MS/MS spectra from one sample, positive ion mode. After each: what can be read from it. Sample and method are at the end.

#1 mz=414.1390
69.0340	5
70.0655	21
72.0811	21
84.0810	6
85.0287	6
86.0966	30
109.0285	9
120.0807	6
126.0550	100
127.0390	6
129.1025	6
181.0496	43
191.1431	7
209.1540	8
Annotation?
Best ion formula, uncertain: C18H24NO10+. RT = 2.5 min.
Candidates for C18H23NO10 [M+H]+, with the chance of each: COC(=O)C1=CC2OC(C)=NC2C(C(OC(C)=O)C(COC(C)=O)OC(C)=O)O1 (19%); something else (81%)
Peaks: 209.1540 = C13H21O2+; 191.1431 = C13H19O+; 181.0496 = C9H9O4+; 127.0390 = C6H7O3+; 126.0550 = C6H8NO2+; 120.0807 = C8H10N+; 109.0285 = C6H5O2+; 86.0966 = C5H12N+; 85.0287 = C4H5O2+; 84.0810 = C5H10N+; 72.0811 = C4H10N+; 70.0655 = C4H8N+; 69.0340 = C4H5O+

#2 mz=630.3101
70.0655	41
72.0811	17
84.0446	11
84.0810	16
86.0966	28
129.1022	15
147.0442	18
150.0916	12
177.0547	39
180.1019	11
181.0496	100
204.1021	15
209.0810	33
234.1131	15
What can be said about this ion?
Small ions: 150.0916 C9H12NO+, 86.0966 C5H12N+, 84.0810 C5H10N+, 84.0446 C4H6NO+, 72.0811 C4H10N+, 70.0655 C4H8N+. RT = 2.5 min

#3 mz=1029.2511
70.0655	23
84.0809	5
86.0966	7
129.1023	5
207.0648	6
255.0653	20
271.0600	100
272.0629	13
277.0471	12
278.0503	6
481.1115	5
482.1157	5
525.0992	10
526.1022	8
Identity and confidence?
Small ions: 86.0966 C5H12N+, 84.0809 C5H10N+, 70.0655 C4H8N+. RT = 2.6 min

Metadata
Species: Mus musculus
Instrument: Q Exactive
Preparation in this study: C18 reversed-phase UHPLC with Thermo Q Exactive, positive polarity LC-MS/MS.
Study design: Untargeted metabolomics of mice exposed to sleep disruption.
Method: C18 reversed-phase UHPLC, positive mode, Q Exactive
Strain: C57BL/6N
Treatment: sleep disruption (group not specified)
Title: ONR MouseStudy
Keywords: Sleep disruption
